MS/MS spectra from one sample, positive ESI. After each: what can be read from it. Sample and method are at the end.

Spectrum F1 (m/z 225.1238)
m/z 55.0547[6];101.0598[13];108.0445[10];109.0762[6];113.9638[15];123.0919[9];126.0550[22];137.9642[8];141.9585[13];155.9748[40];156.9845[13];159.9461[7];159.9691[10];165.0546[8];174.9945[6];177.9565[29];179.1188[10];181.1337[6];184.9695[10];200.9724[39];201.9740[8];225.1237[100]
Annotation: Composition C11H17N2O3+; not identified further. A better scan would help confirm this. Some main peaks are unassigned, so the spectrum may be mixed. RT = 25 s

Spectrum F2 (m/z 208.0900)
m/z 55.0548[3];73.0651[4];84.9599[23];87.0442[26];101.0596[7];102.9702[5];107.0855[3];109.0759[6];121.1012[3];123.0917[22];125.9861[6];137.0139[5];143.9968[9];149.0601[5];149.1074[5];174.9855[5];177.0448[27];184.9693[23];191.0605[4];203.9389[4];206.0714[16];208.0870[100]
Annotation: By mass alone: 149.1074 C9H13N2+, 123.0917 C7H11N2+, 121.1012 C9H13+, 109.0759 C6H9N2+, 107.0855 C8H11+, 55.0548 C4H7+. No confident formula. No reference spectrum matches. RT = 29 s

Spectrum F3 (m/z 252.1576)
m/z 56.9656[8];57.0705[8] C4H9+;59.0496[67] C3H7O+;81.0703[15] C6H9+;91.0540[7] C7H7+;95.0859[10] C7H11+;98.9843[8];104.1071[26] C5H14NO+;109.1014[10] C8H13+;119.0855[13] C9H11+;120.0567[8] C8H8O+•;123.0802[8] C8H11O+;147.1171[7] C11H15+;152.0470[13] C8H8O3+•;163.0752[7] C10H11O2+;191.1061[10] C12H15O2+;193.0853[27] C11H13O3+;205.9883[11];208.9846[24];228.9146[9];235.1329[11] C14H19O3+;252.1590[100] C14H22NO3+ precursor
Annotation: Ion formula probably C14H22NO3+. A better scan would help confirm this. Confidence 0.70. RT = 143 s

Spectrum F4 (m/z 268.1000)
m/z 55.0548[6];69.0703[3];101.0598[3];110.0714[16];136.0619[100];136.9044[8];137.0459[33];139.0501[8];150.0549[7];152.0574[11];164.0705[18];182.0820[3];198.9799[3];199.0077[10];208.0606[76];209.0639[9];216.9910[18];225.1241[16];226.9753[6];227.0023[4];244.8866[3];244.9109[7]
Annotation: By mass alone: 139.0501 C6H7N2O2+, 55.0548 C4H7+. No confident formula. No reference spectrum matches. RT = 25 s

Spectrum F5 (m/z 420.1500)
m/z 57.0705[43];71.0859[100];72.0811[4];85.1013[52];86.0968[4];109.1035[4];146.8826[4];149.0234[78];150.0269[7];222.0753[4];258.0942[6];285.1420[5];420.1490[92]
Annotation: Ranked ion formulas (unconfirmed): C17H26NO11+ 0.57. If C17H26NO11+: assigned ions: 222.0753 C11H12NO4+, 149.0234 C8H5O3+, 85.1013 C6H13+, 71.0859 C5H11+, 57.0705 C4H9+. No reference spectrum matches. RT = 23 s

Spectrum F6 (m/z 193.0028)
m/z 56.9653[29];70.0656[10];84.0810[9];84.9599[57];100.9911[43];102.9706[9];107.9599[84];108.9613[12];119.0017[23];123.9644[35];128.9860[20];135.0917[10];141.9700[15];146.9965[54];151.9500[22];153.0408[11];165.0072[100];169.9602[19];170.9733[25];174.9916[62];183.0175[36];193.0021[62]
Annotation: Likely calcium adduct ion: CaC4H9O6+. Confidence 0.97. RT = 21 s

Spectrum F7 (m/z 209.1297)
m/z 55.0547[26] C4H7+;59.0496[10] C3H7O+;83.0494[18] C5H7O+;84.0809[11] C5H10N+;84.9599[28];86.0602[38] C4H8NO+;87.0442[37] C4H7O2+;101.0598[77] C5H9O2+;109.0762[62] C6H9N2+;123.0917[24] C7H11N2+;149.1071[16] C9H13N2+;151.0869[12] C8H11N2O+;177.0443[27];179.0434[17];184.9692[47];186.9199[13];186.9656[12];192.1015[25] C11H14NO2+;193.1084[27];203.9384[12];206.0713[15];209.1289[100] C11H17N2O2+ precursor
Annotation: Composition C11H17N2O2+; not identified further. A better scan would help confirm this. Confidence 0.91. RT = 26 s

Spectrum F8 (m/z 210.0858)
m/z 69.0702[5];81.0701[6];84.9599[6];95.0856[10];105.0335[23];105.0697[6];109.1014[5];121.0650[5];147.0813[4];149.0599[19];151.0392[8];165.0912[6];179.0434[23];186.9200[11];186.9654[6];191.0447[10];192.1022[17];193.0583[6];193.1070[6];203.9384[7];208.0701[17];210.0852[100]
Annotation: Losses from the precursor: NH3 to 193.0583, CH5N to 179.0434. By mass alone: 81.0701 C6H9+, 69.0702 C5H9+. No confident formula. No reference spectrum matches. RT = 39 s

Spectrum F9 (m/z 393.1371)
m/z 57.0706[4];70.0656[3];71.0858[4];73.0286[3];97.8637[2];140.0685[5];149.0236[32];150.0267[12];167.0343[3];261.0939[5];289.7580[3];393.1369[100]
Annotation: Losses from the precursor: C5H8O4 to 261.0939. By mass alone: 73.0286 C3H5O2+, 71.0858 C5H11+, 70.0656 C4H8N+, 57.0706 C4H9+. No confident formula. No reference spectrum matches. RT = 31 s

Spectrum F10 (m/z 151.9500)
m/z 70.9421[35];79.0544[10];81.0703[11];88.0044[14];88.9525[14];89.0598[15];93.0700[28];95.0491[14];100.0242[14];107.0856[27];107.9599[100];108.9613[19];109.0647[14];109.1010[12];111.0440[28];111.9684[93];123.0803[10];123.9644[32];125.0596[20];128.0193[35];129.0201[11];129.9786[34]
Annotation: Losses from the precursor: CO2 to 107.9599. No confident formula. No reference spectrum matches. RT = 96 s

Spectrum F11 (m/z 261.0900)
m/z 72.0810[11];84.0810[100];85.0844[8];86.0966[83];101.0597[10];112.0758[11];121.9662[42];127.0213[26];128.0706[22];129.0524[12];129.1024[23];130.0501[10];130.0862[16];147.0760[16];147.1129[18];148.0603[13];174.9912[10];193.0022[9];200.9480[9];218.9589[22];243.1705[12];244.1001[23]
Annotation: By mass alone: 147.0760 C5H11N2O3+, 130.0501 C5H8NO3+, 86.0966 C5H12N+, 84.0810 C5H10N+, 72.0810 C4H10N+. Possible markers: 86.0966 (leucine or isoleucine immonium), 84.0810 (lysine or pipecolate immonium). Ranked ion formulas (unconfirmed): C10H17N2O4S+ 0.45. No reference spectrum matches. RT = 23 s

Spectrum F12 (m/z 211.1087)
m/z 84.0808[3];97.0284[5] C5H5O2+;105.0335[8] C7H5O+;110.0601[4];111.9684[14];122.0841[4];123.0917[4] C7H11N2+;129.9789[6];149.0596[5] C9H9O2+;165.0064[4];167.1181[100] C9H15N2O+;168.1218[12];188.9203[3];189.0012[3];195.1124[5];211.1078[57] C10H15N2O3+ precursor
Annotation: Composition C10H15N2O3+; not identified further. A better scan would help confirm this. Confidence 0.96. RT = 22 s

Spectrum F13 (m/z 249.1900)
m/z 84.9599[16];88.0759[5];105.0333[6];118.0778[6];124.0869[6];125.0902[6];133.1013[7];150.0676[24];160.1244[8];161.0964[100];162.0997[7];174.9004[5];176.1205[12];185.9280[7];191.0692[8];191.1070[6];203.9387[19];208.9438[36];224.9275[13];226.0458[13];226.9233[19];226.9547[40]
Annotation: No confident formula. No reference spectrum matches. RT = 150 s

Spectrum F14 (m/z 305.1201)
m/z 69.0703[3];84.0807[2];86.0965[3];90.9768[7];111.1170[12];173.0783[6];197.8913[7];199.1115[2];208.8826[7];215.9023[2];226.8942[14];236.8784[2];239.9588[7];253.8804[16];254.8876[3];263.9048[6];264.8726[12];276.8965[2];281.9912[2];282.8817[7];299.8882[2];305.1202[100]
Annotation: Losses from the precursor: C5H8O4 to 173.0783. By mass alone: 111.1170 C8H15+, 86.0965 C5H12N+, 84.0807 C5H10N+, 69.0703 C5H9+. Possible markers: 86.0965 (leucine or isoleucine immonium), 84.0807 (lysine or pipecolate immonium). No confident formula. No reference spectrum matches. RT = 34 s

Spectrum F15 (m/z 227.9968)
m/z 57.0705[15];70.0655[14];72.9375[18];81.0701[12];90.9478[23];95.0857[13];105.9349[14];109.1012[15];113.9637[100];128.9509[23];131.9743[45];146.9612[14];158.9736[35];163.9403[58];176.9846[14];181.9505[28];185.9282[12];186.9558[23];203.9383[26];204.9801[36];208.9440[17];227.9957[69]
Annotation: No confident formula. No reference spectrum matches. RT = 31 s

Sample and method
Source: Rattus norvegicus
Mass spectrometer: Q Exactive
Material: feces
Title: ONR RatStudy
MassIVE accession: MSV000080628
